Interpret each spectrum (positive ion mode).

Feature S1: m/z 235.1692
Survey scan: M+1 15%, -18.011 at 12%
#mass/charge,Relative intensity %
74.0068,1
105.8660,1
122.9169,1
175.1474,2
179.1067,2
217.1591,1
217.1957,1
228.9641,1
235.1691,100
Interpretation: Ion formula C15H23O2+; adduct and structure open. RT 2.1 min. Energy setting: 23.

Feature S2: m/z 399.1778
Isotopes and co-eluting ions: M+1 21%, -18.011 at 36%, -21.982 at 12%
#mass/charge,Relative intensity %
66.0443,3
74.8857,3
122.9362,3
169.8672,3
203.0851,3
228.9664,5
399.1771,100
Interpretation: Best ion formula, uncertain: C21H28NaO6+. A better scan would help confirm this. RT 2.1 min. Energy setting: 23.

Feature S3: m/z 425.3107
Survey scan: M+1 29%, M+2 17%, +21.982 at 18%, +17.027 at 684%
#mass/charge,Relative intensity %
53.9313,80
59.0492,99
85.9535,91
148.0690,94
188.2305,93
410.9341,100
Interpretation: Best ion formula, uncertain: C21H45O8+. A better scan would help confirm this. RT 2.1 min. Energy setting: 23.

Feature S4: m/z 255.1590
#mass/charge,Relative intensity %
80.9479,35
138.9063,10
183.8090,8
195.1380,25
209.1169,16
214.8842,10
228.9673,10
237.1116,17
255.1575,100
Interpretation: Neutral losses: C2H6O to 209.1169, C2H4O2 to 195.1380. The spectrum may be mixed. RT 2.1 min. Energy setting: 23.

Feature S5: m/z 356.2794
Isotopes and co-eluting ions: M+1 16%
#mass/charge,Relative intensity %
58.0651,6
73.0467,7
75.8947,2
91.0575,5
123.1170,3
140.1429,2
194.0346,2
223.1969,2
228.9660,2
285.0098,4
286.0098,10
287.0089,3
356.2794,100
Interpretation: Ion formula C20H38NO4+; adduct and structure open. A better scan would help confirm this. RT 2.1 min. Energy setting: 23.

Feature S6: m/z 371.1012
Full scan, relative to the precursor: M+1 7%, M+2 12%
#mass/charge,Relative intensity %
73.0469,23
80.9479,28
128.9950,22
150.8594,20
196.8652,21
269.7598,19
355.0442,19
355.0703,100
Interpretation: Reads as siloxane background ion. A better scan would help confirm this. RT 2.1 min. Energy setting: 23.

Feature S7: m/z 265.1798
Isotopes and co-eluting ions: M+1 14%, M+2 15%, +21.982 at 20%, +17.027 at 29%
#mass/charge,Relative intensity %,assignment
50.0209,2,
57.0699,2,C4H9+
65.9513,2,
88.9054,2,
116.8885,2,
158.8583,2,
209.1171,5,C12H17O3+ (loss of C4H8)
247.1683,3,C16H23O2+ (loss of H2O)
265.1788,100,C16H25O3+ precursor
Interpretation: Best ion formula, uncertain: C16H25O3+. RT 2.1 min. Energy setting: 23.
Ranked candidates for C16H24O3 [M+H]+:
Methyl 3,5-di-tert-butyl-4-hydroxybenzoate, COC(=O)c1cc(C(C)(C)C)c(O)c(C(C)(C)C)c1 0.14
CC(=O)c1c(O)c(C(C)(C)C)cc(C(C)(C)C)c1O 0.04
(3,5-ditert-butylphenyl) methyl carbonate, COC(=O)Oc1cc(C(C)(C)C)cc(C(C)(C)C)c1 0.03
other 0.79

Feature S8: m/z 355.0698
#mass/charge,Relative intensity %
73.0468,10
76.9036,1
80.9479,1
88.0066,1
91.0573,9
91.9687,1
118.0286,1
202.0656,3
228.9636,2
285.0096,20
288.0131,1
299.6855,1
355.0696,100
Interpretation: Reads as siloxane background ion. RT 2.1 min. Energy setting: 23.

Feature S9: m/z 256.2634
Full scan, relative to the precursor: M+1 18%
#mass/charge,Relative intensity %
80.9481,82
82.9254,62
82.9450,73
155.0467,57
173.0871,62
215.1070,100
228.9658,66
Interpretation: Best ion formula, uncertain: C16H34NO+. Some main peaks are unassigned, so the spectrum may be mixed. RT 2.1 min. Energy setting: 23.

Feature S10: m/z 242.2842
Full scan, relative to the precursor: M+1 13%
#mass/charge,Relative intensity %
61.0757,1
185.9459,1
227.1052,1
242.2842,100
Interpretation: Best ion formula, uncertain: C16H36N+. RT 2.1 min. Energy setting: 23.

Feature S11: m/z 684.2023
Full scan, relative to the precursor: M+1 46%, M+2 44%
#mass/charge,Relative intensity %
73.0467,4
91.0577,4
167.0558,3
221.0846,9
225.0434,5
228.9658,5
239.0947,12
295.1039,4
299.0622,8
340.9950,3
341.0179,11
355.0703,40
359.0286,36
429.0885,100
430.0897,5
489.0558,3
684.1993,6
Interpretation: Reads as siloxane background ion. RT 2.2 min. Energy setting: 23.

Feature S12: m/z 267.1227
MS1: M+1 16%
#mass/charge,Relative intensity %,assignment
62.9817,2,
71.0491,4,C4H7O+
83.0492,6,C5H7O+
84.9128,1,
101.0597,5,C5H9O2+
107.0491,13,C7H7O+
114.1502,1,
132.1548,1,
149.0595,1,C9H9O2+
159.0803,3,C11H11O+
161.0808,2,C7H13O4+
225.1294,1,
249.1854,4,
267.1225,100,C14H19O5+ precursor
Interpretation: C14H19O5+; most likely C14H18O5 as [M+H]+. No structure assigned. RT 2.2 min. Energy setting: 23.
Ranked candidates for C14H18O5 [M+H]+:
COC1CC(O)C2OC(c3ccccc3)OCC2O1 0.09
Methyl 4,6-O-benzylidene-3-deoxy-a-glucopyranoside, COC1OC2COC(c3ccccc3)OC2CC1O 0.08
CC1OC2COC(c3ccccc3)OC2C(O)C1O 0.05
O=C(CCc1ccc(O)cc1)OCC1(CO)COC1 (in silico) 0.04
[5-(hydroxymethyl)-2-phenyl-1,3-dioxan-5-yl]methyl acetate, CC(=O)OCC1(CO)COC(c2ccccc2)OC1 (in silico) 0.03
other 0.71

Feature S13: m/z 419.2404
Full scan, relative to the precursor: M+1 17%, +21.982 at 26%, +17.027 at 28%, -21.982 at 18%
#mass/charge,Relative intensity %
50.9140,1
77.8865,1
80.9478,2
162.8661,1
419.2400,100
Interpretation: Best ion formula, uncertain: C22H36NaO6+. This ion alone may not settle the call. RT 2.2 min. Energy setting: 23.

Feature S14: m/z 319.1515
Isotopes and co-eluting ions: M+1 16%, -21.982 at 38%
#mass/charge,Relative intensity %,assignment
81.9890,1,
103.9703,1,
159.1450,1,
169.8908,1,
225.9615,2,
234.0860,11,C11H15NaO4+•
305.0187,3,
319.1515,100,C16H24NaO5+ precursor
Interpretation: Best ion formula, uncertain: C16H24NaO5+. This ion alone may not settle the call. RT 2.2 min. Energy setting: 23.

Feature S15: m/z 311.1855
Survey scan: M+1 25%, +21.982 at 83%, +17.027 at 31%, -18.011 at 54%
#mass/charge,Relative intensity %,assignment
80.9479,16,
82.9449,24,
107.0490,98,C7H7O+
149.0598,18,C9H9O2+
160.1438,16,
171.0892,18,
311.1832,100,C17H27O5+ precursor
Interpretation: Best ion formula, uncertain: C17H27O5+. This ion alone may not settle the call. RT 2.2 min. Energy setting: 23.

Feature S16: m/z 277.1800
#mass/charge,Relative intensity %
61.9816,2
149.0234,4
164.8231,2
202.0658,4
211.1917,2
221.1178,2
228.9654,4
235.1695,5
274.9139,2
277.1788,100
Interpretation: Ion formula C17H25O3+; adduct and structure open. A better scan would help confirm this. The spectrum may be mixed. RT 2.2 min. Energy setting: 23.

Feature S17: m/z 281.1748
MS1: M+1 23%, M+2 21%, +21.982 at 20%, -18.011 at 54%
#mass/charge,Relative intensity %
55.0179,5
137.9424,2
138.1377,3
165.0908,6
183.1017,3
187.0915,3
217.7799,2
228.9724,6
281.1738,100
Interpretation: Best ion formula, uncertain: C16H25O4+. RT 2.2 min. Energy setting: 23.

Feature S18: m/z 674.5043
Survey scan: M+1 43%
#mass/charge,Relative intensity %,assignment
117.0908,100,C6H13O2+
158.1101,19,
165.9286,25,
175.1329,68,C9H19O3+
209.1595,21,
228.9661,24,
233.1746,44,C12H25O4+
438.3110,26,
515.5469,27,
545.7153,20,
Interpretation: [M+NH4]+ of C33H68O12; best candidate, uncertain: PPG (11), CC(O)COC(C)COC(C)COC(C)COC(C)COC(C)COC(C)COC(C)COC(C)COC(C)COC(C)CO. Likely class: Organooxygen compounds. A better scan would help confirm this. RT 2.2 min. Energy setting: 23.
Ranked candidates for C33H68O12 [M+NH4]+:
PPG (11), CC(O)COC(C)COC(C)COC(C)COC(C)COC(C)COC(C)COC(C)COC(C)COC(C)COC(C)CO 0.66
other 0.34

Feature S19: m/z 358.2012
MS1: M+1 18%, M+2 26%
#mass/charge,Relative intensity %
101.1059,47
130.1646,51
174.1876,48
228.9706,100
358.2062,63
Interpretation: Best ion formula, uncertain: C21H28NO4+. A better scan would help confirm this. RT 2.2 min. Energy setting: 23.

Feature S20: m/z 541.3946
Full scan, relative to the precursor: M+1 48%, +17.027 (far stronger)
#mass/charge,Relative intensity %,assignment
59.0491,100,C3H7O+
106.1220,10,
117.0910,63,C6H13O2+
175.1331,33,C9H19O3+
202.0890,17,
228.9690,16,
233.1751,13,C12H25O4+
427.4170,10,
Interpretation: [M+H]+ of C27H56O10, probably PPG (9), CC(O)COC(C)COC(C)COC(C)COC(C)COC(C)COC(C)COC(C)COC(C)CO. RT 2.2 min. Energy setting: 23.
Ranked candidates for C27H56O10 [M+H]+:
PPG (9), CC(O)COC(C)COC(C)COC(C)COC(C)COC(C)COC(C)COC(C)COC(C)CO 0.89
other 0.11

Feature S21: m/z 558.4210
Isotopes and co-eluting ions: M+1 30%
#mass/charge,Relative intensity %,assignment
59.0491,67,C3H7O+
99.0806,8,C6H11O+
115.0754,17,C6H11O2+
117.0909,100,C6H13O2+
139.8677,6,
175.1328,77,C9H19O3+
196.9532,6,
233.1746,26,C12H25O4+
291.2163,17,C15H31O5+
302.3193,7,
363.0577,7,
512.9486,13,
540.4418,7,
541.3954,18,C27H57O10+ (loss of NH3)
Interpretation: [M+NH4]+ of C27H56O10, probably PPG (9), CC(O)COC(C)COC(C)COC(C)COC(C)COC(C)COC(C)COC(C)COC(C)CO. Likely class: Organooxygen compounds. RT 2.2 min. Energy setting: 23.
Ranked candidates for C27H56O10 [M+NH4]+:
PPG (9), CC(O)COC(C)COC(C)COC(C)COC(C)COC(C)COC(C)COC(C)COC(C)CO 0.86
other 0.14

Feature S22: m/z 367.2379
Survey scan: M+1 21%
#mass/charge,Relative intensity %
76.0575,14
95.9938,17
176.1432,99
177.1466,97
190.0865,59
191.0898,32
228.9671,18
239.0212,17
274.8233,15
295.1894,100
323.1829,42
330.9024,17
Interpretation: Best ion formula, uncertain: C23H31N2O2+. Some main peaks are unassigned, so the spectrum may be mixed. RT 2.2 min. Energy setting: 23.

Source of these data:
Source: Homo sapiens
Instrument: Thermo Orbitrap Exploris 240
Preparation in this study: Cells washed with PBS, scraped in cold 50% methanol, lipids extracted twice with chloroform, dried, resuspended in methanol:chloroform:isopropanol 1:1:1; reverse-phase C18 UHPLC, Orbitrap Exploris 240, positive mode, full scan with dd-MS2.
Treatment: HCMV infection (TB40/E-GFP)
Time: 48 hours post infection
Strain: HFF-hTERT fibroblasts
Material: cultured fibroblast cells
Title: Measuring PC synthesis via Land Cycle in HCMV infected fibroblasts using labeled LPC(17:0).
